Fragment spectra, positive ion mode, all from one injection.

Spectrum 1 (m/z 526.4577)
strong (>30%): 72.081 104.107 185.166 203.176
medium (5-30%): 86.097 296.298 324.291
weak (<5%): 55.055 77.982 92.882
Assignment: C30H60N3O4+; most likely C30H59N3O4 as [M+H]+. No structure assigned. Class: Carboxylic acids and derivatives. Elutes at 7.8 min.

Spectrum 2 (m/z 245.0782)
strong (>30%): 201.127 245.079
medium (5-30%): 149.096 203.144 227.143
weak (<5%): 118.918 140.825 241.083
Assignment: Tentative composition C12H14NaO4+. This ion alone may not settle the call. Elutes at 5.0 min.

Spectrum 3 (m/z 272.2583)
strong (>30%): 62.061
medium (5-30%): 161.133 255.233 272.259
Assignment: Neutral losses: NH3 to 255.233. Tentatively Myristoyl Ethanolamide, CCCCCCCCCCCCCC(=O)NCCO or a related isomer (C16H33NO2, [M+H]+). Class: Organonitrogen compounds. Elutes at 6.5 min.
Possible structures for C16H33NO2 [M+H]+ (probability): Myristoyl Ethanolamide, CCCCCCCCCCCCCC(=O)NCCO: 0.51; not listed: 0.49

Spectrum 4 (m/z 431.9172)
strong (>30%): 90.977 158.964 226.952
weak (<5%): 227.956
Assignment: Reads as inorganic or metal-containing ion. Elutes at 10.9 min.

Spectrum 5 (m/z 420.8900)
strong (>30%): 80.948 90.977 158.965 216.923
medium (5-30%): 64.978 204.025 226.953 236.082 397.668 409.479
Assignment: Reads as inorganic or metal-containing ion. Elutes at 8.5 min.

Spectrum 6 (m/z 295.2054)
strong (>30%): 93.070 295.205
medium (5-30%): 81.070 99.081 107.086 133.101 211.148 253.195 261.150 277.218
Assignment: Neutral losses: C2H2O to 253.195. Tentative composition C21H27O+. Elutes at 4.3 min.

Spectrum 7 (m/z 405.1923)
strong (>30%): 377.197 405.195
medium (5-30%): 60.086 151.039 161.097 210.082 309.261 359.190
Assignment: Neutral losses: CO to 377.197. Tentative formulas, best first: C23H25N4O3+ 0.44; C22H29O7+ 0.12. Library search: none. Elutes at 6.6 min.

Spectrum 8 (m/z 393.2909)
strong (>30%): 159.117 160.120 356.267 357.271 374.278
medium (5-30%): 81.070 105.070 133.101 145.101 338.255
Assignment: Fragments with one fitting formula: 159.117 C12H15+, 145.101 C11H13+, 133.101 C10H13+, 105.070 C8H9+, 81.070 C6H9+. No formula scored well. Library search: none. Elutes at 4.7 min.

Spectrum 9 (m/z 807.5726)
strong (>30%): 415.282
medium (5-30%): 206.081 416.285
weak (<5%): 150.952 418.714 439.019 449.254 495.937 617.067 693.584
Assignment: Tentative composition C48H80NaO8+. This ion alone may not settle the call. Elutes at 5.2 min.

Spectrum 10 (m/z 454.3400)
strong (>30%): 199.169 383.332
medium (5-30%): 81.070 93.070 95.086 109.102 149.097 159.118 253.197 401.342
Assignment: Fragments with one fitting formula: 149.097 C10H13O+, 109.102 C8H13+, 95.086 C7H11+, 93.070 C7H9+, 81.070 C6H9+. No formula scored well. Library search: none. Elutes at 6.0 min.

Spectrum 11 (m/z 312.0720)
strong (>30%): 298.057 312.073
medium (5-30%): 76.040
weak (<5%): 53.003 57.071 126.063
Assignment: Fragments with one fitting formula: 76.040 C2H6NO2+. Tentative formulas, best first: C13H14NO8+ 0.43. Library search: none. Elutes at 6.5 min.

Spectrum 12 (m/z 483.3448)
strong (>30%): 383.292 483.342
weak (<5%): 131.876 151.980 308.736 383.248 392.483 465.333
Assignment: Tentative formulas, best first: C29H48NaO4+ 0.12. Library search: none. Elutes at 7.9 min.

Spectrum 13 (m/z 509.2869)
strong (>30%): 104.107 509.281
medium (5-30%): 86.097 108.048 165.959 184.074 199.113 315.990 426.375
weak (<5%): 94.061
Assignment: Tentative composition C29H42NaO6+. This ion alone may not settle the call. Much of the strong signal is not assigned to this ion. Elutes at 6.5 min.

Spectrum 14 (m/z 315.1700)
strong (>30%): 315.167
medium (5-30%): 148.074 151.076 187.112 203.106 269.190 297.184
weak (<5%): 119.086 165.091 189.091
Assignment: Fragments with one fitting formula: 119.086 C9H11+. No formula scored well. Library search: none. Elutes at 5.2 min.

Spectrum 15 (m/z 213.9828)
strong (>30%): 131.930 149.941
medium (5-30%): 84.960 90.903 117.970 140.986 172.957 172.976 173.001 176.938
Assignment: Reads as inorganic or metal-containing ion. Elutes at 12.0 min.

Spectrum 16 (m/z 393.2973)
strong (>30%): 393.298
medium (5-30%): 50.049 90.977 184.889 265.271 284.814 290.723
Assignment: Ion formula C22H42NaO4+; adduct and structure open. This ion alone may not settle the call. Elutes at 9.1 min.

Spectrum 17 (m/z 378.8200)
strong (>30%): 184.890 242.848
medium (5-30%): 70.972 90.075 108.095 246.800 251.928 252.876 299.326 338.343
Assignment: Reads as inorganic or metal-containing ion. This scan alone may not settle the call. Elutes at 9.1 min.

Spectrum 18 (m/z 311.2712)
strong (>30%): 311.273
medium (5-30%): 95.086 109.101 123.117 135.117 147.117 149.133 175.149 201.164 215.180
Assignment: Fragments with one fitting formula: 149.133 C11H17+, 147.117 C11H15+, 135.117 C10H15+, 109.101 C8H13+, 95.086 C7H11+. No formula scored well. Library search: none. Elutes at 5.8 min.

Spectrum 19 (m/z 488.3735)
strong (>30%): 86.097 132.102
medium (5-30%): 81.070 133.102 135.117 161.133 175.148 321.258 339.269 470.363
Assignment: Neutral losses: H2O to 470.363. Tentatively leucinodeoxycholic acid, CC(C)CC(NC(=O)CCC(C)C1CCC2C3CCC4CC(O)CCC4(C)C3CC(O)C12C)C(=O)O or a related isomer (C30H51NO5, [M+H-H2O]+). Class: Steroids and steroid derivatives. Elutes at 5.3 min.

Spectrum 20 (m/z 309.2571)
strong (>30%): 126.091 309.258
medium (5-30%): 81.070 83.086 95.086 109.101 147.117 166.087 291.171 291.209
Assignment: Ion formula C23H33+; adduct and structure open. May be an in-source fragment. Elutes at 4.4 min.

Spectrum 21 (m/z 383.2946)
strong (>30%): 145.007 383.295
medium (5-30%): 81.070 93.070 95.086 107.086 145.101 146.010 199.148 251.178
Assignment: C26H39O2+; most likely C26H38O2 as [M+H]+. No structure assigned. Class: Steroids and steroid derivatives. Elutes at 4.3 min.
Possible structures (probability): Quingestrone, CC(=O)C1CCC2C3CC=C4C=C(OC5CCCC5)CCC4(C)C3CCC12C as [M+H]+: 0.32; Maxacalcitol, C=C1C(=CC=C2CCCC3(C)C2CCC3C(C)OCCC(C)(C)O)CC(O)CC1O as [M+H-2H2O]+: 0.06; not listed: 0.62

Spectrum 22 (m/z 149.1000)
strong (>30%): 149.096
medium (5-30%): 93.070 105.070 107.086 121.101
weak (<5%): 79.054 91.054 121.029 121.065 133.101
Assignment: No formula scored well. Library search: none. Elutes at 6.3 min.

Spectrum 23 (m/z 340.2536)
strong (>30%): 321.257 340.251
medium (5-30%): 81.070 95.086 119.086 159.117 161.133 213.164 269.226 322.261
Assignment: Fragments with one fitting formula: 161.133 C12H17+, 119.086 C9H11+, 95.086 C7H11+, 81.070 C6H9+. No formula scored well. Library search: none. Elutes at 5.4 min.

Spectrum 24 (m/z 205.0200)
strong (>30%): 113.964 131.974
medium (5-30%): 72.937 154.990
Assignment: Reads as inorganic or metal-containing ion. Elutes at 12.0 min.

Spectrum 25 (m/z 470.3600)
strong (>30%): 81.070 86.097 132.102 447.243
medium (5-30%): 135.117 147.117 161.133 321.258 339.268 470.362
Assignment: Tentatively leucinodeoxycholic acid, CC(C)CC(NC(=O)CCC(C)C1CCC2C3CCC4CC(O)CCC4(C)C3CC(O)C12C)C(=O)O or a related isomer (C30H51NO5, [M+H-2H2O]+). Class: Steroids and steroid derivatives. Elutes at 5.3 min.
Possible structures for C30H51NO5 [M+H-2H2O]+ (probability): leucinodeoxycholic acid, CC(C)CC(NC(=O)CCC(C)C1CCC2C3CCC4CC(O)CCC4(C)C3CC(O)C12C)C(=O)O: 0.70; not listed: 0.30

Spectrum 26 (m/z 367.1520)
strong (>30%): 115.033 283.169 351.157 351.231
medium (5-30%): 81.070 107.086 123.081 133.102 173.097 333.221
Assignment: Tentative composition C20H24NaO5+. This ion alone may not settle the call. Elutes at 4.6 min.

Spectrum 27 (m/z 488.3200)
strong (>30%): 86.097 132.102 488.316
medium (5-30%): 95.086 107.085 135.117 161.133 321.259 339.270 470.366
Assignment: Fragments with one fitting formula: 161.133 C12H17+, 132.102 C6H14NO2+, 107.085 C8H11+, 95.086 C7H11+, 86.097 C5H12N+. Commonly read as 86.097 (leucine or isoleucine immonium), though other structures fit. Tentative formulas, best first: C25H46NO8+ 0.09. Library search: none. Elutes at 5.3 min.

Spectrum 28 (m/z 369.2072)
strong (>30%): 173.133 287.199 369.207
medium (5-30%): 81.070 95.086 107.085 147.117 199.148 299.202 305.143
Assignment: Fragments with one fitting formula: 173.133 C13H17+, 147.117 C11H15+, 107.085 C8H11+, 95.086 C7H11+, 81.070 C6H9+. No formula scored well. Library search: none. Elutes at 5.7 min.

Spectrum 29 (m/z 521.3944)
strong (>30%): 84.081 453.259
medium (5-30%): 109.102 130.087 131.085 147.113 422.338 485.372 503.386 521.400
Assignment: Likely CC(CCC(=O)NCCCCC(N)C(=O)O)C1CCC2C3CCC4CC(O)CCC4(C)C3CC(O)C12C or a close isomer (C30H52N2O5, [M+H]+). Elutes at 4.6 min.
Possible structures for C30H52N2O5 [M+H]+ (probability): Lys-CDCA, CC(CCC(=O)NC(CCCCN)C(=O)O)C1CCC2C3C(O)CC4CC(O)CCC4(C)C3CCC12C: 0.05; CC(CCC(=O)NCCCCC(N)C(=O)O)C1CCC2C3C(O)CC4CC(O)CCC4(C)C3CCC12C (in silico): 0.04; CC(CCC(=O)NCCCCC(N)C(=O)O)C1CCC2C3CCC4CC(O)CCC4(C)C3CC(O)C12C: 0.04; CC(CCC(=O)NCCCCC(N)C(=O)O)C1CCC2C3CC(O)C4CC(O)CCC4(C)C3CCC12C (in silico): 0.04; not listed: 0.83

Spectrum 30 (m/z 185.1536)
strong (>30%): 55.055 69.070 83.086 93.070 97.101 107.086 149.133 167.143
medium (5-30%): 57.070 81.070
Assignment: Neutral losses: H2O to 167.143, 2 H2O to 149.133. Likely delta-Undecalactone, CCCCCCC1CCCC(=O)O1 or a close isomer (C11H20O2, [M+H]+). Elutes at 7.0 min.
Possible structures (probability): delta-Undecalactone, CCCCCCC1CCCC(=O)O1 as [M+H]+: 0.26; 11-hydroxyundecanoic acid, O=C(O)CCCCCCCCCCO as [M+H-H2O]+: 0.06; CCCCCCC1(C)CCC(=O)O1 as [M+H]+: 0.04; not listed: 0.64

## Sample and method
Sample origin: Rattus norvegicus
MS platform: Q Exactive
Study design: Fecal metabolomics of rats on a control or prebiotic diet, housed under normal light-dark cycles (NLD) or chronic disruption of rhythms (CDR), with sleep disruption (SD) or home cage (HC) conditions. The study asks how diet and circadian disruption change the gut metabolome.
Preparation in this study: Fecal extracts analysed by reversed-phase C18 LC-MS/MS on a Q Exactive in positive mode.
This injection: treatment: control diet; setting: normal light-dark cycle; material: feces
Project: ONR Primary - Rat - fecal
Keywords: ONR, Stool, metabolomics, sleep, GNPS
